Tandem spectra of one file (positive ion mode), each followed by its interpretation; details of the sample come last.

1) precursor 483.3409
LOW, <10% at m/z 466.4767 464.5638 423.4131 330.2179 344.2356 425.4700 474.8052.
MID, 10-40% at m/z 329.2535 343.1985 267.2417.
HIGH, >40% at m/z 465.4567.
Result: Composition C29H48NaO4+; not identified further. This scan alone may not settle the call. RT 47.9 min.

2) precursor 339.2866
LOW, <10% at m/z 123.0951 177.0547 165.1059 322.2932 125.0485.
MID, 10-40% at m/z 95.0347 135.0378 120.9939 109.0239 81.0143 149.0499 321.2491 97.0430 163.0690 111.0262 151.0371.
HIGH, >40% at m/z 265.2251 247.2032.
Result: Composition C21H39O3+; not identified further. This scan alone may not settle the call. Much of the strong signal is not assigned to this ion. RT 48.0 min.

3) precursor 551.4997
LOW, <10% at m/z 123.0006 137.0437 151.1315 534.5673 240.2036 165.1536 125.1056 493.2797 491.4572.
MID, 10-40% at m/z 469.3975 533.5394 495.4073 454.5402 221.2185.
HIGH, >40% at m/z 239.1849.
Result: Composition C35H67O4+; not identified further. This scan alone may not settle the call. RT 48.1 min.

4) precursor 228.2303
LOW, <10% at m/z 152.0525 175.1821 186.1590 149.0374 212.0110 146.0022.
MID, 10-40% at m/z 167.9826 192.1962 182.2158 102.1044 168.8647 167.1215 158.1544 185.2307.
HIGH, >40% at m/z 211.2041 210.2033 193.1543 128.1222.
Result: Mass differences fit NH3 to 211.2041. Ion formula probably C14H30NO+. Much of the strong signal is not assigned to this ion. RT 48.3 min.

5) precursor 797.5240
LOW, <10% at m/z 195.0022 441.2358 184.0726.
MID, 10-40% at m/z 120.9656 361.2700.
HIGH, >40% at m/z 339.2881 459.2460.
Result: Ion formula probably C42H79NaO10P+. RT 48.3 min.

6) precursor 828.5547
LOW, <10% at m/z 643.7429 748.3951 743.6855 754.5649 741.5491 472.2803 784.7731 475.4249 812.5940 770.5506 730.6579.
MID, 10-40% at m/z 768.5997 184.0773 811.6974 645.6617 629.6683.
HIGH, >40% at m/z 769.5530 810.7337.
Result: Ion formula probably C41H83NO13P+. This ion alone may not settle the call. RT 48.4 min.

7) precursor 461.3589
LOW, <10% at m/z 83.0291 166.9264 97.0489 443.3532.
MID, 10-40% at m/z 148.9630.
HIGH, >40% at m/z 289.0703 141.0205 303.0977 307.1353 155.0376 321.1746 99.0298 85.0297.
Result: Ion formula probably C29H49O4+. This scan alone may not settle the call. Much of the strong signal is not assigned to this ion. RT 48.5 min.

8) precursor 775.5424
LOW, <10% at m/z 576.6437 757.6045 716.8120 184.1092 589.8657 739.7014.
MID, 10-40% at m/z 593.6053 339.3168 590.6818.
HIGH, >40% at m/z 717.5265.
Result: Ion formula probably C42H80O10P+. This scan alone may not settle the call. Much of the strong signal is not assigned to this ion. RT 48.5 min.

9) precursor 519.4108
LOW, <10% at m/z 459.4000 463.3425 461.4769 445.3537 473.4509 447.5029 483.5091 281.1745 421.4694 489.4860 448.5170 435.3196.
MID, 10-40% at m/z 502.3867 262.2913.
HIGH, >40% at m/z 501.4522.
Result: Mass differences fit NH3 to 502.3867. Ion formula probably C31H55N2O4+. This scan alone may not settle the call. RT 48.6 min.

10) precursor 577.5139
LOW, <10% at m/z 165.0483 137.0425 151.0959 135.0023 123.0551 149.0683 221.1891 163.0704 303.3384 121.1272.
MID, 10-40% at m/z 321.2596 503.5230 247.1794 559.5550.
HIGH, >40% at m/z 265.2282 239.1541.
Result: Composition C37H69O4+; not identified further. This scan alone may not settle the call. RT 48.6 min.

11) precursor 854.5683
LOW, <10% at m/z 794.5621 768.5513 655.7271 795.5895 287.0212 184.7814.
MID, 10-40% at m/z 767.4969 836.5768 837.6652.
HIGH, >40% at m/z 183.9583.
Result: Ion formula probably C43H85NO13P+. This scan alone may not settle the call. Much of the strong signal is not assigned to this ion. RT 48.6 min.

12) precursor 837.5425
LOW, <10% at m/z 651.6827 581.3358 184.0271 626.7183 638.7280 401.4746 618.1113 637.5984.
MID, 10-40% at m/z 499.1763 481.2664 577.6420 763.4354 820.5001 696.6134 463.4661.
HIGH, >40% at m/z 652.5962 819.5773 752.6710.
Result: Ion formula probably C43H82O13P+. This ion alone may not settle the call. Much of the strong signal is not assigned to this ion. RT 48.8 min.

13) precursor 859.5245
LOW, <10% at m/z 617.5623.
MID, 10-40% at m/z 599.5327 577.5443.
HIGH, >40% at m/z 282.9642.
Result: Ion formula probably C43H81NaO13P+. This scan alone may not settle the call. RT 48.8 min.

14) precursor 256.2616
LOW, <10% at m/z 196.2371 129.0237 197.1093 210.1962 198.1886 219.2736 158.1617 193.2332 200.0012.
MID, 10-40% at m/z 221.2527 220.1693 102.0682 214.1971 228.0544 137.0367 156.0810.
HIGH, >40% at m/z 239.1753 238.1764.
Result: Ion formula probably C16H34NO+. This scan alone may not settle the call. Much of the strong signal is not assigned to this ion. RT 48.8 min.

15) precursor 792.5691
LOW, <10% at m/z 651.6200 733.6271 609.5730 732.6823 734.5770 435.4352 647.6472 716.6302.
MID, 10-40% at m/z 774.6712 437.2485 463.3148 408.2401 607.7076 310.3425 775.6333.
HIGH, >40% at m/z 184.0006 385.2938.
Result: Ion formula probably C42H83NO10P+. RT 48.9 min.

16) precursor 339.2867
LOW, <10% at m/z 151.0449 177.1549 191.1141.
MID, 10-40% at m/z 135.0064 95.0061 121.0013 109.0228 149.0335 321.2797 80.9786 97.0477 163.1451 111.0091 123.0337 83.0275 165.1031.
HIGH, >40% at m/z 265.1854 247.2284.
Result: Composition C21H39O3+; not identified further. This scan alone may not settle the call. Much of the strong signal is not assigned to this ion. RT 49.0 min.

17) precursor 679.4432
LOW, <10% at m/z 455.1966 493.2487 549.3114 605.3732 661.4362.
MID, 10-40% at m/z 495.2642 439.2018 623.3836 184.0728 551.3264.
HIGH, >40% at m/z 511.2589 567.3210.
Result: Mass differences fit C4H8 to 623.3836. Ion formula probably C42H64O5P+. RT 49.0 min.
Structure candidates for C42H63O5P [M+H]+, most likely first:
- CC(C)(C)c1ccc(OP(=O)(Oc2ccc(C(C)(C)C)cc2C(C)(C)C)Oc2ccc(C(C)(C)CO)cc2C(C)(C)C)c(C(C)(C)C)c1 (in silico), p=0.14
- none of these, p=0.86

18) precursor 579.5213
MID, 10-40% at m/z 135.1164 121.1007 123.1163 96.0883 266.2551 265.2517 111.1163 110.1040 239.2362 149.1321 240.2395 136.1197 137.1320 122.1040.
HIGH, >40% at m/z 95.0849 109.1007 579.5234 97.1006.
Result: Small ions: 149.1321 C11H17+, 135.1164 C10H15+, 123.1163 C9H15+, 121.1007 C9H13+, 111.1163 C8H15+, 109.1007 C8H13+, 97.1006 C7H13+, 95.0849 C7H11+. Formula candidates: C39H67N2O+ 0.10. RT 49.0 min.

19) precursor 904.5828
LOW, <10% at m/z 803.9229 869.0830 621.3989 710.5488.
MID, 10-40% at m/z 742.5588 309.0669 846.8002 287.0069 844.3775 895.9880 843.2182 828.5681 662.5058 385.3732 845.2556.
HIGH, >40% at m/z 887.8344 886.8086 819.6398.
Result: Ion formula probably C47H87NO13P+. RT 49.2 min.

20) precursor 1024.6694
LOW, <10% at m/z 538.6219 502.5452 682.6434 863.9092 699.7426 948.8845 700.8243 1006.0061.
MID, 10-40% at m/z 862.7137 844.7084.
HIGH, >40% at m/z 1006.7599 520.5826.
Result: Ion formula probably C52H98NO18+. This scan alone may not settle the call. Much of the strong signal is not assigned to this ion. RT 49.2 min.

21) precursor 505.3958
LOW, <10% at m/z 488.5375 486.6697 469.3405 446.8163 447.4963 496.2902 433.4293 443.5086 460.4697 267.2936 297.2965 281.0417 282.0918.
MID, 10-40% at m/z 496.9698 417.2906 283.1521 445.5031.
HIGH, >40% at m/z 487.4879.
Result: Reads as siloxane background ion. This scan alone may not settle the call. RT 49.3 min.

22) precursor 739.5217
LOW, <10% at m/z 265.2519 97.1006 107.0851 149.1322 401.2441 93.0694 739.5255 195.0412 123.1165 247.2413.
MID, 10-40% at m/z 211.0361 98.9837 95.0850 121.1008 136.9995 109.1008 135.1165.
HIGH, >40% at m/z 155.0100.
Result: Small ions: 149.1322 C11H17+, 135.1165 C10H15+, 121.1008 C9H13+, 109.1008 C8H13+, 107.0851 C8H11+, 97.1006 C7H13+, 95.0850 C7H11+, 93.0694 C7H9+. Formula candidates: C42H76O8P+ 0.67. If right, neutral C42H75O8P, [M+H]+. RT 49.3 min.

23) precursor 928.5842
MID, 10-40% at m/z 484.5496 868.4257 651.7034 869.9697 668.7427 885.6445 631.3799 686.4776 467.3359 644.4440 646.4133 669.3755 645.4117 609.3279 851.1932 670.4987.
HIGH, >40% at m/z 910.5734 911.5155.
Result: Ion formula probably C49H87NO13P+. This scan alone may not settle the call. RT 49.4 min.

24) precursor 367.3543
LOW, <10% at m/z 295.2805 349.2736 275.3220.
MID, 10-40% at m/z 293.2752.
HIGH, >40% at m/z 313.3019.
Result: Ion formula probably C24H47O2+. This scan alone may not settle the call. Much of the strong signal is not assigned to this ion. RT 49.5 min.

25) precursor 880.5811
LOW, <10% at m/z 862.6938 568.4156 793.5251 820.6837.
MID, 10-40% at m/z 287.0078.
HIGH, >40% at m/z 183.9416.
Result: Ion formula probably C45H87NO13P+. This ion alone may not settle the call. RT 49.5 min.

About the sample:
Source: Homo sapiens
Acquired on: LTQ Orbitrap Velos
Study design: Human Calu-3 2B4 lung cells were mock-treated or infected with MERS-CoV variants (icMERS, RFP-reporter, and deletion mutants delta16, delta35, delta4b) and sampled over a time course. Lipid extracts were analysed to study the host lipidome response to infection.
Treatment: icMERS-CoV infection
Method: lipidomics, positive mode
Time: 24 hours
Material: Calu-3 2B4 cells
Data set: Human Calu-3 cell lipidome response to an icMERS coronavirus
